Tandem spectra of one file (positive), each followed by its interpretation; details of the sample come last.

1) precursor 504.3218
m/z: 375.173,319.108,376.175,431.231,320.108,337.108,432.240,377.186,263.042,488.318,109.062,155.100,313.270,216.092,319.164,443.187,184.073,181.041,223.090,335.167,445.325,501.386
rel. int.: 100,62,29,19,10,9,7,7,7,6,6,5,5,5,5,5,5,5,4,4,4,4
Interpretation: Tentative composition C29H47NO4P+. Observed at 497 s.
Annotated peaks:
- 431.231 C25H36O4P+ (C4H11N lost)
- 377.186 C21H30O4P+ (C8H17N lost)
- 375.173 C21H28O4P+ (C8H19N lost)
- 319.108 C17H20O4P+ (C12H27N lost)
Chance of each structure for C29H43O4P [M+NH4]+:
- CC(C)(C)c1cc2c(c(C(C)(C)C)c1)OP(=O)(O)Oc1c(cc(C(C)(C)C)cc1C(C)(C)C)C2, p=48%
- something else, p=52%

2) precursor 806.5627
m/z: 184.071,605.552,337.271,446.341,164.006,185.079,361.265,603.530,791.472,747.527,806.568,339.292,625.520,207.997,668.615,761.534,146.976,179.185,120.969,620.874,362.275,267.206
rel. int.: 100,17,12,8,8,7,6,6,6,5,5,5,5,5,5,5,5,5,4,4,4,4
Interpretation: Tentative composition C46H81NO8P+. Observed at 492 s.
Annotated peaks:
- 806.568 C46H81NO8P+ (precursor)
- 747.527 C44H76O7P+ (C2H5NO lost)
- 605.552 C39H73O4+
- 446.341 C24H49NO4P+
- 337.271 C21H37O3+
- 267.206 C13H32O3P+
- 185.079 C9H13O4+
- 120.969 C2H2O4P+

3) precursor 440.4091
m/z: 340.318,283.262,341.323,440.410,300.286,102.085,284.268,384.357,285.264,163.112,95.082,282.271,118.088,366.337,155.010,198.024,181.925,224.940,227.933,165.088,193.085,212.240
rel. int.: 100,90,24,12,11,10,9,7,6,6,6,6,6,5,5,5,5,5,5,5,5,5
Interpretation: Tentative composition C27H54NO3+. A better scan would help confirm this. Observed at 477 s.
Annotated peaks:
- 440.410 C27H54NO3+ (precursor)
- 366.337 C23H44NO2+ (C4H10O lost)
- 340.318 C21H42NO2+ (C6H12O lost)
- 283.262 C18H35O2+ (C9H19NO lost)
- 163.112 C11H15O+

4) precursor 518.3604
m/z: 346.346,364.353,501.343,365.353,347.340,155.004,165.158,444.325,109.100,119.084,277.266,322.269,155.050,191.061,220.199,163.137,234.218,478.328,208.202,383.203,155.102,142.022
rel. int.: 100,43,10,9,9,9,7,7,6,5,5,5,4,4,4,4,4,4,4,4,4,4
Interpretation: Tentatively the lipid LPE O-22:3 (C27H52NO6P, [M+H]+). A better scan would help confirm this. Observed at 470 s.
Annotated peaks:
- 478.328 C24H49NO6P+ (C3H4 lost)
- 444.325 C24H47NO4P+ (C3H6O2 lost)
- 346.346 C24H44N+ (C3H9O6P lost)
- 119.084 C9H11+
- 109.100 C8H13+

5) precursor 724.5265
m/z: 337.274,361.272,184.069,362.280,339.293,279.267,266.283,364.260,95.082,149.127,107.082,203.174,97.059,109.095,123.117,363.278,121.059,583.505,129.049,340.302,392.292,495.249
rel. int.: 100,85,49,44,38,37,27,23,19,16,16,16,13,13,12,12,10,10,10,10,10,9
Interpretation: Tentative composition C41H75NO7P+. Likely class: Glycerophospholipids. Observed at 475 s.
Annotated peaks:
- 583.505 C39H67O3+ (C2H8NO4P lost)
- 361.272 C23H37O3+
- 340.302 C24H38N+
- 337.274 C21H37O3+
- 279.267 C19H35O+
- 266.283 C18H36N+
- 123.117 C9H15+

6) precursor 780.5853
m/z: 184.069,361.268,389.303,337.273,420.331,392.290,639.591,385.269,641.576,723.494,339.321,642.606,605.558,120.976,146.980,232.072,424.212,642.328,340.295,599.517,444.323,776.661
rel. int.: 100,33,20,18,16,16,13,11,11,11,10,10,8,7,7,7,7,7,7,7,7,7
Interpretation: Tentative composition C45H83NO7P+. Observed at 475 s.

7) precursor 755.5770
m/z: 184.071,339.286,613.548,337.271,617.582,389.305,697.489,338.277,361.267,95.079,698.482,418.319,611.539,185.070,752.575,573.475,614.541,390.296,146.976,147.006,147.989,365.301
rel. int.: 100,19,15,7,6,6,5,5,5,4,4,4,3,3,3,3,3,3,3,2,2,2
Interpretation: Tentative composition C43H81NO7P+. What was isolated is the M+1 isotope of that ion. Observed at 493 s.

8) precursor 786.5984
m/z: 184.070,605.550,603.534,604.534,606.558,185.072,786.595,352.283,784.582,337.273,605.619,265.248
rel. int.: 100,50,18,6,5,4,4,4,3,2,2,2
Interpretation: The ion is C44H85NO8P+. Observed at 468 s.

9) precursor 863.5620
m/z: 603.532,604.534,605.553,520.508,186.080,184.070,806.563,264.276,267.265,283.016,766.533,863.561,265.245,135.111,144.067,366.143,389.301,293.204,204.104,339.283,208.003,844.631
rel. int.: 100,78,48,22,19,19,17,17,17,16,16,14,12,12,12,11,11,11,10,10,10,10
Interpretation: Ion C45H84O13P+, likely [M+H]+ of C45H83O13P; structure open. Likely class: Glycerophospholipids. Observed at 473 s.
Annotated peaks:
- 863.561 C45H84O13P+ (precursor)
- 605.553 C39H73O4+
- 603.532 C39H71O4+
- 389.301 C25H41O3+
- 283.016 C15H8O4P+

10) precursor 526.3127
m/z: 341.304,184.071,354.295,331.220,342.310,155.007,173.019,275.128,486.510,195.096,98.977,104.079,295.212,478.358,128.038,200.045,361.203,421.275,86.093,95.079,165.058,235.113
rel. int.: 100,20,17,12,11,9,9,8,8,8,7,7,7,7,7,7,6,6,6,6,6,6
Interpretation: Tentatively the lipid LPS 18:0 (C24H48NO9P, [M+H]+). Observed at 485 s.
Annotated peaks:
- 361.203 C21H29O5+ (C3H20NO4P lost)
- 341.304 C21H41O3+ (C3H8NO6P lost)
- 295.212 C14H31O6+
- 275.128 C16H19O4+
- 235.113 C17H15O+
- 200.045 C8H11NO3P+

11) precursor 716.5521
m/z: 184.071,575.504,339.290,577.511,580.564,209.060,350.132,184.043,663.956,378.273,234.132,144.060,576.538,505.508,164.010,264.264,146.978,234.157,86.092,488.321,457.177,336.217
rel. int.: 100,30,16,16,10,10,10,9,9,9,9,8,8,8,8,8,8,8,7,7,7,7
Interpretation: Tentatively the lipid PC O-32:2 (C40H78NO7P, [M+H]+). Observed at 496 s.
Annotated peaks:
- 580.564 C37H74NO3+ (C3H5O4P lost)
- 575.504 C37H67O4+ (C3H12NO3P lost)
- 378.273 C19H41NO4P+
- 339.290 C21H39O3+
- 336.217 C19H30NO4+
- 209.060 C14H9O2+
- 164.010 C4H7NO4P+

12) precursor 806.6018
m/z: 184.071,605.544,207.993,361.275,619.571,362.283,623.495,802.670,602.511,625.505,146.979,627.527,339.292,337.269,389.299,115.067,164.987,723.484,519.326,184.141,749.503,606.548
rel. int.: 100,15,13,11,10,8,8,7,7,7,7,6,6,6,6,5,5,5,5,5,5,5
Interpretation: Tentative composition C47H85NO7P+. A better scan would help confirm this. Observed at 494 s.
Annotated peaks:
- 623.495 C34H72O7P+ (C13H13N lost)
- 619.571 C37H80O4P+ (C10H5NO3 lost)
- 602.511 C38H68NO4+
- 361.275 C23H37O3+

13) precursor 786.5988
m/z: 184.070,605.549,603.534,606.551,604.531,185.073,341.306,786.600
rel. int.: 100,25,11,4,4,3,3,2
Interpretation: The ion is C44H85NO8P+. Observed at 497 s.

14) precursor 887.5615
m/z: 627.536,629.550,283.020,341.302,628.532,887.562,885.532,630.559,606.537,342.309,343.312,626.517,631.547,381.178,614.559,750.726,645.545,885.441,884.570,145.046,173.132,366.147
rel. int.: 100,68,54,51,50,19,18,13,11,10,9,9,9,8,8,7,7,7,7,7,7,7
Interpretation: Ion C47H84O13P+, likely [M+H]+ of C47H83O13P; structure open. Likely class: Glycerophospholipids. A better scan would help confirm this. Observed at 489 s.
Annotated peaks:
- 887.562 C47H84O13P+ (precursor)
- 629.550 C41H73O4+
- 627.536 C41H71O4+
- 341.302 C21H41O3+
- 283.020 C8H12O9P+
- 173.132 C13H17+

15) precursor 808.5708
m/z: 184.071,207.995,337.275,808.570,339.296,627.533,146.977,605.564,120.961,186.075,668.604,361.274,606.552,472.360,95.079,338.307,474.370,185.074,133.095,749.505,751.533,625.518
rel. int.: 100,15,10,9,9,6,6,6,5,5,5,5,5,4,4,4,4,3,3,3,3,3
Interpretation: Tentative composition C42H83NO11P+. Observed at 468 s.

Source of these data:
Organism or sample type: Homo sapiens
Acquired on: maXis
Preparation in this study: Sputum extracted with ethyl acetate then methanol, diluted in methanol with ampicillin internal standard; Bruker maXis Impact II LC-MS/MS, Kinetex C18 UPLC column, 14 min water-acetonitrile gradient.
Clinical group: cystic fibrosis
Material: sputum
Extract: ethyl acetate and methanol
Method: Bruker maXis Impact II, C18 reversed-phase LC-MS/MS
Dataset: Longitudinal CF Sputum Samples
